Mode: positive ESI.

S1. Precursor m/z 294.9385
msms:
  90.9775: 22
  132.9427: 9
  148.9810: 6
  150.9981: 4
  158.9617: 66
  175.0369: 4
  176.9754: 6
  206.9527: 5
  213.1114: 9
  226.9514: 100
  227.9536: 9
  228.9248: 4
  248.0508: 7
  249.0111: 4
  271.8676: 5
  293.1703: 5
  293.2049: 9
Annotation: Reads as inorganic or metal-containing ion. Confidence 0.80. Retention 863 s.

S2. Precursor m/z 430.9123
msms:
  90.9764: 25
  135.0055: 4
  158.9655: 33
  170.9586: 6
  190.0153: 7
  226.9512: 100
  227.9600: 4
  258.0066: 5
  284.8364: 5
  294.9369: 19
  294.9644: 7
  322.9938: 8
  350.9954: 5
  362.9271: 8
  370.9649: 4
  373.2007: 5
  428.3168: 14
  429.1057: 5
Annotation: Reads as inorganic or metal-containing ion. Confidence 0.80. Retention 868 s.

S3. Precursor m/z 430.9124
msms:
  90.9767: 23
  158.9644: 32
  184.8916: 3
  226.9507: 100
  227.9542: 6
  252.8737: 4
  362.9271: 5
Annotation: Reads as inorganic or metal-containing ion. Confidence 0.80. Retention 877 s.

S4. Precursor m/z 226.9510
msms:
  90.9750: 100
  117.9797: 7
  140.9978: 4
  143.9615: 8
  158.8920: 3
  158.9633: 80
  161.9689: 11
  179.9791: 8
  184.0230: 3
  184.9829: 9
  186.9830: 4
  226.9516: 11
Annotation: Reads as inorganic or metal-containing ion. Confidence 0.80. Retention 868 s.

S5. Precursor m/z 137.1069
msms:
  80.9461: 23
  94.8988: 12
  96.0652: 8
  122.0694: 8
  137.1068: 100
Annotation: Tentative composition C8H13N2+. A better scan would help confirm this. Retention 867 s.

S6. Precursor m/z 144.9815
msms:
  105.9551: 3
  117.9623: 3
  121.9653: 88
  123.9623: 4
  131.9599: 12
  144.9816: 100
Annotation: Reads as inorganic or metal-containing ion. Confidence 0.80. Retention 873 s.

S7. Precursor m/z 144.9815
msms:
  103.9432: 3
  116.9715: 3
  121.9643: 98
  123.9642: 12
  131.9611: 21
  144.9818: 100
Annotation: Reads as inorganic or metal-containing ion. Confidence 0.80. Retention 874 s.

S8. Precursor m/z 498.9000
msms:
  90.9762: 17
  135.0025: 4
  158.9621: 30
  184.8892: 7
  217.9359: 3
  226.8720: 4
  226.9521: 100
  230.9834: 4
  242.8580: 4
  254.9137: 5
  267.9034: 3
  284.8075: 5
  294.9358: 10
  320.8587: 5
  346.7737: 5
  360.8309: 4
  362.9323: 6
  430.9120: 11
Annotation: Reads as inorganic or metal-containing ion. Confidence 0.80. Retention 875 s.

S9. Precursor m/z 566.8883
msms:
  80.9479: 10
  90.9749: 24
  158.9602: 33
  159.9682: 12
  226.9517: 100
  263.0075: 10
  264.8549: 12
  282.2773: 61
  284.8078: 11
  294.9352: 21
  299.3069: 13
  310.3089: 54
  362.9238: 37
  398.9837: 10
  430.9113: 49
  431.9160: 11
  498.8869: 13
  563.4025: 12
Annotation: Reads as inorganic or metal-containing ion. A better scan would help confirm this. Confidence 0.78. Retention 873 s.

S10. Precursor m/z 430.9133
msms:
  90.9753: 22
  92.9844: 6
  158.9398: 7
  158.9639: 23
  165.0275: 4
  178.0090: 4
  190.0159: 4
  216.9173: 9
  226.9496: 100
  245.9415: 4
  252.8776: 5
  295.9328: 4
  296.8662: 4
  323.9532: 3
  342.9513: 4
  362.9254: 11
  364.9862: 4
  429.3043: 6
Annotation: Reads as inorganic or metal-containing ion. Confidence 0.80. Retention 868 s.

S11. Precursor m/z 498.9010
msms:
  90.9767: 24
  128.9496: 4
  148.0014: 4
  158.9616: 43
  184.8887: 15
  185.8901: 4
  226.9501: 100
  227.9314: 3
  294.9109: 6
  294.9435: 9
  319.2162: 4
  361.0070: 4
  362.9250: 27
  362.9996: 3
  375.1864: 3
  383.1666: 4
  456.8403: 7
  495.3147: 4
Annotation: Reads as inorganic or metal-containing ion. Confidence 0.80. Retention 876 s.

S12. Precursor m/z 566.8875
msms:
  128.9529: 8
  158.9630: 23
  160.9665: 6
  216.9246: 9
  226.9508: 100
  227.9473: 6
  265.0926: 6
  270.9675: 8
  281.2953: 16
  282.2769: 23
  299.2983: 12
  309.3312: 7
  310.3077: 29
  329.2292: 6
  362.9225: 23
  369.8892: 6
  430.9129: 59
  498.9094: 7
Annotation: Reads as inorganic or metal-containing ion. A better scan would help confirm this. Confidence 0.78. Retention 876 s.

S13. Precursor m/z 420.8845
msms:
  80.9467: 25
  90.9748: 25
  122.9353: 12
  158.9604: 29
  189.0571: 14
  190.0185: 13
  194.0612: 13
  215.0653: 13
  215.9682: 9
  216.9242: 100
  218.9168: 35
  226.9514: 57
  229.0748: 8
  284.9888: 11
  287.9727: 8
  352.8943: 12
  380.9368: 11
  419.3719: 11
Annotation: Reads as inorganic or metal-containing ion. A better scan would help confirm this. Confidence 0.74. Retention 864 s.

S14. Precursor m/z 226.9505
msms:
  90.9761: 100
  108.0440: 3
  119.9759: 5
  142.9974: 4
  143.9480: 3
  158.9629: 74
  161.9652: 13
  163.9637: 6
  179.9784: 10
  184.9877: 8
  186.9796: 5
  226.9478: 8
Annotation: Reads as inorganic or metal-containing ion. A better scan would help confirm this. Confidence 0.78. Retention 865 s.

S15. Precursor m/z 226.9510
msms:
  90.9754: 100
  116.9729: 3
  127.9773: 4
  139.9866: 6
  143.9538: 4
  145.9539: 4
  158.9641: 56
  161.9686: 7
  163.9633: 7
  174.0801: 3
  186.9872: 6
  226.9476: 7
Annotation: Reads as inorganic or metal-containing ion. Confidence 0.80. Retention 864 s.

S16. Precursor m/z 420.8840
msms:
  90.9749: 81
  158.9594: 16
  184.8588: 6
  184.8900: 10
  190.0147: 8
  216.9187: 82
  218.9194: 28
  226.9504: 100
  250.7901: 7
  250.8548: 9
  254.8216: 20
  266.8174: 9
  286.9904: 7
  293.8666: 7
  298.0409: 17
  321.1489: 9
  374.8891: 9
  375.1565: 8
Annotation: Reads as inorganic or metal-containing ion. Confidence 0.80. Retention 874 s.

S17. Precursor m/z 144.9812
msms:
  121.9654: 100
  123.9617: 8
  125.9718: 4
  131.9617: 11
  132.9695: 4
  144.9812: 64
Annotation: Reads as inorganic or metal-containing ion. Confidence 0.80. Retention 872 s.

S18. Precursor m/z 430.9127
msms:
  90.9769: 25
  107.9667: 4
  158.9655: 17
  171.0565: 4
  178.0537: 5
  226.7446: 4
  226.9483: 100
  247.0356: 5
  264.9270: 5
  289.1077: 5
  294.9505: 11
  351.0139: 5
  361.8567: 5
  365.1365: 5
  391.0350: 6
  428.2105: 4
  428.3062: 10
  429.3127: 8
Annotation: Reads as inorganic or metal-containing ion. Confidence 0.80. Retention 870 s.

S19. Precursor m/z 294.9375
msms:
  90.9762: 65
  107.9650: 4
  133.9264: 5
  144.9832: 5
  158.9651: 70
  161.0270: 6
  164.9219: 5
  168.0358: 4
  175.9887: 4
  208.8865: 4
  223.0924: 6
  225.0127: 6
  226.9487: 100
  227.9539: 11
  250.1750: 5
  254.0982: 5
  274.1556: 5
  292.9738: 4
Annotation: Reads as salt cluster ion (C4O4F6Na3+). Confidence 0.97. Retention 865 s.

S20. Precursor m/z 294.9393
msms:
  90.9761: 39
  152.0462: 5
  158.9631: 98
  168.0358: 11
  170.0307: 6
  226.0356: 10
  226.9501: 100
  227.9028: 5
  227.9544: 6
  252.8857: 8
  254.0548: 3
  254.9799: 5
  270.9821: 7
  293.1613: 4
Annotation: Reads as salt cluster ion (C4O4F6Na3+). Confidence 0.97. Retention 864 s.

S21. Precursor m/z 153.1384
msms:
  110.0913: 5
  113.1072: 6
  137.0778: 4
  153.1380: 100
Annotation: Composition C9H17N2+; not identified further. Retention 873 s.

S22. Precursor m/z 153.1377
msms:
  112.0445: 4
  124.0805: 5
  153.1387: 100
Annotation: Composition C9H17N2+; not identified further. A better scan would help confirm this. Retention 872 s.

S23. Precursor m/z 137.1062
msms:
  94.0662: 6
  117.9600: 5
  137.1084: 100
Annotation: Tentative composition C8H13N2+. A better scan would help confirm this. Confidence 0.63. Retention 875 s.
Assigned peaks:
137.1084 precursor
94.0662 C6H8N+ (C2H5N lost)
Chance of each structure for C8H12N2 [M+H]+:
2-methylidene-4-propylidene-1H-pyrimidine, C=C1NC=CC(=CCC)N1 (7%)
Mebanazine, CC(NN)c1ccccc1 (3%)
other (90%)

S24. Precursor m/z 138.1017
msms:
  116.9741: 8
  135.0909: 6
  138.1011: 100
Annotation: Tentative composition C7H12N3+. A better scan would help confirm this. Retention 876 s.

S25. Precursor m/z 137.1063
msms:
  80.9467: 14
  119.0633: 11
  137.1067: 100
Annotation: Tentative composition C8H13N2+. A better scan would help confirm this. Retention 863 s.

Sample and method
Organism: Mus musculus
MS platform: Bruker impact HD (Q-TOF)
Preparation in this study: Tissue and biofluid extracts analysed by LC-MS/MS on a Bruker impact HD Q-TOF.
Run details: time: embryonic day 17.5
Project: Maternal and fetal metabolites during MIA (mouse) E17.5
